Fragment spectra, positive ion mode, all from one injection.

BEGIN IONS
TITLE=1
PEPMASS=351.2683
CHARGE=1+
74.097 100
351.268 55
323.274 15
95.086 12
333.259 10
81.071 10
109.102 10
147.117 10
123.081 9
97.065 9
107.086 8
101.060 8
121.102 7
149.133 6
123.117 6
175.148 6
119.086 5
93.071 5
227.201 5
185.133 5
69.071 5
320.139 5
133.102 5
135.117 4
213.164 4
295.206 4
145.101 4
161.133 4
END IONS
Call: Small ions: 149.133 C11H17+, 147.117 C11H15+, 123.117 C9H15+, 123.081 C8H11O+, 121.102 C9H13+, 119.086 C9H11+, 109.102 C8H13+, 107.086 C8H11+, 101.060 C5H9O2+, 93.071 C7H9+. No confident formula. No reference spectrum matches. RT 47.8 min.

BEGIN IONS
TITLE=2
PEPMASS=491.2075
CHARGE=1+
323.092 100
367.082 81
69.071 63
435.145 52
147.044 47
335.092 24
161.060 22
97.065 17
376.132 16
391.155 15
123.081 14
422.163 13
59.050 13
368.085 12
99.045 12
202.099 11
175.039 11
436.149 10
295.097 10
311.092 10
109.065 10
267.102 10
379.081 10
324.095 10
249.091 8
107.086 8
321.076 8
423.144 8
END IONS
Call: Small ions: 123.081 C8H11O+, 109.065 C7H9O+, 107.086 C8H11+, 99.045 C5H7O2+, 97.065 C6H9O+. No confident formula. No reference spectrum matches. RT 47.8 min.

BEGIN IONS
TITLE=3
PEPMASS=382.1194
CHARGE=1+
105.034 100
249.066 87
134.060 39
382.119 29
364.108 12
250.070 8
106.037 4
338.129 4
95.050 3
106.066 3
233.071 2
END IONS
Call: No confident formula. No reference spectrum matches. RT 47.9 min.

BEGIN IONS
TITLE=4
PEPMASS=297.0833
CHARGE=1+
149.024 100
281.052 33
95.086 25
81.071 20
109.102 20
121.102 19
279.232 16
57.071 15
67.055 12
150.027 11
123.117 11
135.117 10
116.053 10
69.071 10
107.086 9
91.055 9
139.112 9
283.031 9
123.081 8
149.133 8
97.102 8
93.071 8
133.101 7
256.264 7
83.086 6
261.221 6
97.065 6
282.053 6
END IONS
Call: Small ions: 133.101 C10H13+, 123.081 C8H11O+, 107.086 C8H11+, 97.065 C6H9O+, 95.086 C7H11+. No confident formula. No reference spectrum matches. RT 47.7 min.

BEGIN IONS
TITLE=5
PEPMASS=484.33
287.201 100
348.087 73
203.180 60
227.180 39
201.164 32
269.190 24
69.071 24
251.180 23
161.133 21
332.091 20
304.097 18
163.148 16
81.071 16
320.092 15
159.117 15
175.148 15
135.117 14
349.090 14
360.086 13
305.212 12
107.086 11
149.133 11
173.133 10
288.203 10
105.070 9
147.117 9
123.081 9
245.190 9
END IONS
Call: Small ions: 173.133 C13H17+, 163.148 C12H19+, 161.133 C12H17+, 159.117 C12H15+, 149.133 C11H17+, 147.117 C11H15+, 135.117 C10H15+, 123.081 C8H11O+, 107.086 C8H11+, 105.070 C8H9+. No confident formula. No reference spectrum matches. RT 47.8 min.

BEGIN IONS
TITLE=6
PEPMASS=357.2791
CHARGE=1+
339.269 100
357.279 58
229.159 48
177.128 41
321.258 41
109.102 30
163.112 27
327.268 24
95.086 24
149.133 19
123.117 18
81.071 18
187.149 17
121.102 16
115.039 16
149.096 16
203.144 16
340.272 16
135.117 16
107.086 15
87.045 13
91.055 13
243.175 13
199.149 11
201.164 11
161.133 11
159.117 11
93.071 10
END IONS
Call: Small ions: 163.112 C11H15O+, 161.133 C12H17+, 159.117 C12H15+, 149.133 C11H17+, 149.096 C10H13O+, 135.117 C10H15+, 123.117 C9H15+, 121.102 C9H13+, 115.039 C5H7O3+, 109.102 C8H13+, 107.086 C8H11+. No confident formula. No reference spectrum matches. RT 47.7 min.

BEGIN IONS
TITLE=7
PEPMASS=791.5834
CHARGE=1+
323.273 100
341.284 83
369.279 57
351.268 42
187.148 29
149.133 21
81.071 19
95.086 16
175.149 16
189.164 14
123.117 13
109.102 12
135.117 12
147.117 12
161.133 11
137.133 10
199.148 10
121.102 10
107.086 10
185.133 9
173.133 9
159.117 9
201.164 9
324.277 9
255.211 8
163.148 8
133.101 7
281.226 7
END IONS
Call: Small ions: 173.133 C13H17+, 163.148 C12H19+, 161.133 C12H17+, 159.117 C12H15+, 149.133 C11H17+, 147.117 C11H15+, 137.133 C10H17+, 135.117 C10H15+, 133.101 C10H13+, 123.117 C9H15+, 121.102 C9H13+, 109.102 C8H13+, 107.086 C8H11+, 95.086 C7H11+. No confident formula. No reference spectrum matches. RT 47.9 min.

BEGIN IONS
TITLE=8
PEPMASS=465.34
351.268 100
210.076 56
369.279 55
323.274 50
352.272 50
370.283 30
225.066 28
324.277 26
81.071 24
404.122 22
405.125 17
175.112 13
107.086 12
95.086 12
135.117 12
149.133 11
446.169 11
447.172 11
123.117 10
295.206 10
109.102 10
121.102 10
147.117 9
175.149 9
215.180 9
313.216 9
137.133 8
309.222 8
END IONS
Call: Small ions: 149.133 C11H17+, 147.117 C11H15+, 137.133 C10H17+, 135.117 C10H15+, 123.117 C9H15+, 121.102 C9H13+, 109.102 C8H13+, 107.086 C8H11+, 95.086 C7H11+. No confident formula. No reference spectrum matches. RT 47.9 min.

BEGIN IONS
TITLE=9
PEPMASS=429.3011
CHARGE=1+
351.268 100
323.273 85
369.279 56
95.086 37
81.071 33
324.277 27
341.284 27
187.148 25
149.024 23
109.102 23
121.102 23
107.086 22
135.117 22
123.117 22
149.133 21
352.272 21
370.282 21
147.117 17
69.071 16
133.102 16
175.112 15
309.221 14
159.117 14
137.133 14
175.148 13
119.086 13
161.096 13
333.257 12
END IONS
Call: Small ions: 159.117 C12H15+, 149.133 C11H17+, 147.117 C11H15+, 137.133 C10H17+, 135.117 C10H15+, 133.102 C10H13+, 123.117 C9H15+, 121.102 C9H13+, 119.086 C9H11+, 109.102 C8H13+, 107.086 C8H11+, 95.086 C7H11+. No confident formula. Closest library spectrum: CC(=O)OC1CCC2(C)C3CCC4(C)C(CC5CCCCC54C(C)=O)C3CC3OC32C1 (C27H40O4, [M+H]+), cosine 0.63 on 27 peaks; too weak to name it. RT 47.9 min.

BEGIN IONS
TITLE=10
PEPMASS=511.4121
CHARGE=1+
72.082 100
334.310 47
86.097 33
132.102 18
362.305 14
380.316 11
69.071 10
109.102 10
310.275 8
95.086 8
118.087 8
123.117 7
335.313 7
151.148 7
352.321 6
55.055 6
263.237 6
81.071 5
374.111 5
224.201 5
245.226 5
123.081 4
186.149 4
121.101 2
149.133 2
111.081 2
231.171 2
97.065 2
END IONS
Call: Small ions: 151.148 C11H19+, 132.102 C6H14NO2+, 123.117 C9H15+, 118.087 C5H12NO2+, 109.102 C8H13+, 95.086 C7H11+. No confident formula. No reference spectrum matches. RT 47.8 min.

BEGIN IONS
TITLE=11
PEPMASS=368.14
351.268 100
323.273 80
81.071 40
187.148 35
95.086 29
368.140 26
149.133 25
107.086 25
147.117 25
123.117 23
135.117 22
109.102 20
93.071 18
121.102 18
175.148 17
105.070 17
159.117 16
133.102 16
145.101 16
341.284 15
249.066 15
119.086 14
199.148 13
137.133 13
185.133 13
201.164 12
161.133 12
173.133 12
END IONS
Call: Small ions: 173.133 C13H17+, 161.133 C12H17+, 159.117 C12H15+, 149.133 C11H17+, 147.117 C11H15+, 145.101 C11H13+, 137.133 C10H17+, 135.117 C10H15+, 133.102 C10H13+, 123.117 C9H15+, 121.102 C9H13+, 119.086 C9H11+, 109.102 C8H13+, 107.086 C8H11+, 105.070 C8H9+, 95.086 C7H11+. No confident formula. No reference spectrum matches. RT 47.9 min.

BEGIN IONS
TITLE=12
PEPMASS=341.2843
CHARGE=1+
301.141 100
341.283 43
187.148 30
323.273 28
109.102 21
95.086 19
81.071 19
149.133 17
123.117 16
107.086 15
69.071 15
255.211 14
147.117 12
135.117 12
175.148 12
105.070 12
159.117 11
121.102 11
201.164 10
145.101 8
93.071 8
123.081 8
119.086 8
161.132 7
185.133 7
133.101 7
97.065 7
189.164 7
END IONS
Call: Small ions: 159.117 C12H15+, 149.133 C11H17+, 147.117 C11H15+, 145.101 C11H13+, 135.117 C10H15+, 133.101 C10H13+, 123.117 C9H15+, 123.081 C8H11O+, 121.102 C9H13+, 119.086 C9H11+, 109.102 C8H13+, 107.086 C8H11+, 105.070 C8H9+, 97.065 C6H9O+, 95.086 C7H11+. No confident formula. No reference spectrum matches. RT 47.8 min.

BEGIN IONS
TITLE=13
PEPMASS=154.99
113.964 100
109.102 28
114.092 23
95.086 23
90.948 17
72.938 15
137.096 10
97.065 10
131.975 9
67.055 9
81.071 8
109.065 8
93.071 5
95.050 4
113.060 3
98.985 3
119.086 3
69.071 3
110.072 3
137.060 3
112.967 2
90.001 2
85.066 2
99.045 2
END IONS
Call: No confident formula. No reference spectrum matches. RT 47.8 min.

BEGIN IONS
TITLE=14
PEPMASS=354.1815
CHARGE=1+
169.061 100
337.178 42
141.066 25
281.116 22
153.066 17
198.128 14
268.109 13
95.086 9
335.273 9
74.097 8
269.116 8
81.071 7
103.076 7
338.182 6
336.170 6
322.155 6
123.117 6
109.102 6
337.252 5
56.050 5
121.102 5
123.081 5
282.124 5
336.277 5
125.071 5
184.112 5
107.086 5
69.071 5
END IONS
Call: Small ions: 169.061 C7H9N2O3+, 153.066 C7H9N2O2+, 141.066 C6H9N2O2+, 123.117 C9H15+, 109.102 C8H13+, 103.076 C5H11O2+, 95.086 C7H11+. No confident formula. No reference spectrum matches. RT 47.8 min.

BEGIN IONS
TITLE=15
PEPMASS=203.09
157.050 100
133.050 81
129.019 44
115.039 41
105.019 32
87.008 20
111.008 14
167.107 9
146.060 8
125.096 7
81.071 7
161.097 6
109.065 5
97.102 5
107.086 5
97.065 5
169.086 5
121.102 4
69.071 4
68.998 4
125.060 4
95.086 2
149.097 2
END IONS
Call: Small ions: 157.050 C7H9O4+, 133.050 C5H9O4+, 129.019 C5H5O4+, 125.096 C8H13O+, 115.039 C5H7O3+, 109.065 C7H9O+, 105.019 C3H5O4+, 97.102 C7H13+. No confident formula. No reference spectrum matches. RT 47.8 min.

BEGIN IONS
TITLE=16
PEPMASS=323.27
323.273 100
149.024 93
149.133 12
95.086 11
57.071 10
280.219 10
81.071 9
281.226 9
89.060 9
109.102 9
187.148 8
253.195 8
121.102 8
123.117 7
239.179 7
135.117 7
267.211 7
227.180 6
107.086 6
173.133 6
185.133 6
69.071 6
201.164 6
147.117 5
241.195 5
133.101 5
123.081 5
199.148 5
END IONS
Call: Small ions: 173.133 C13H17+, 149.133 C11H17+, 147.117 C11H15+, 135.117 C10H15+, 133.101 C10H13+, 123.117 C9H15+, 123.081 C8H11O+, 121.102 C9H13+, 109.102 C8H13+, 107.086 C8H11+, 95.086 C7H11+. No confident formula. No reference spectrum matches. RT 47.8 min.

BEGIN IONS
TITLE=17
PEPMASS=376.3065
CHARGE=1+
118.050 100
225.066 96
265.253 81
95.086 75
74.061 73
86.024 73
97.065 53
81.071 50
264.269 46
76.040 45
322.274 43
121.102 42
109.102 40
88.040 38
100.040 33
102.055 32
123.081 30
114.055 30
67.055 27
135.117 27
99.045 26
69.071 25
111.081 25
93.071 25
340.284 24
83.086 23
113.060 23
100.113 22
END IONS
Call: Small ions: 135.117 C10H15+, 123.081 C8H11O+, 121.102 C9H13+, 118.050 C4H8NO3+, 114.055 C5H8NO2+, 113.060 C6H9O2+, 111.081 C7H11O+, 109.102 C8H13+, 102.055 C4H8NO2+, 100.113 C6H14N+, 100.040 C4H6NO2+, 99.045 C5H7O2+, 97.065 C6H9O+, 95.086 C7H11+, 93.071 C7H9+. No confident formula. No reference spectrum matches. RT 47.8 min.

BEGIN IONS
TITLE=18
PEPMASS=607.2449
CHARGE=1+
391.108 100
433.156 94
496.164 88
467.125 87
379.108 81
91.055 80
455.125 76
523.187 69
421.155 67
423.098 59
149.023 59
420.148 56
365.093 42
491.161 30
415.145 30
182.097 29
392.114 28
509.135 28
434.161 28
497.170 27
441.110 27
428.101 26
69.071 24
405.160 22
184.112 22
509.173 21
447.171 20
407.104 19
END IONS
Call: No confident formula. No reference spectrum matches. RT 47.8 min.

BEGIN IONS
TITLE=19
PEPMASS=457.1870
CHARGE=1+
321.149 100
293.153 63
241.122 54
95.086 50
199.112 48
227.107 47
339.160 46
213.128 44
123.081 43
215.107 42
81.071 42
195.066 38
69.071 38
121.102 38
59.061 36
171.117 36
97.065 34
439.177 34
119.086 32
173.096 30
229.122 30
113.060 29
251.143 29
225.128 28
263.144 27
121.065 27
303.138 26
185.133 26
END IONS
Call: Small ions: 171.117 C13H15+, 123.081 C8H11O+, 121.102 C9H13+, 121.065 C8H9O+, 119.086 C9H11+, 113.060 C6H9O2+, 97.065 C6H9O+, 95.086 C7H11+. No confident formula. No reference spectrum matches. RT 47.8 min.

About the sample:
Organism or sample type: Aspergillus terreus
Mass spectrometer: Q Exactive
Study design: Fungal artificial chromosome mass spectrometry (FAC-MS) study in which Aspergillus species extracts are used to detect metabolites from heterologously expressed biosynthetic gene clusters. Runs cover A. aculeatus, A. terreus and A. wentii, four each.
Data set: FAC-MS A terreus
Tags: FAC-MS
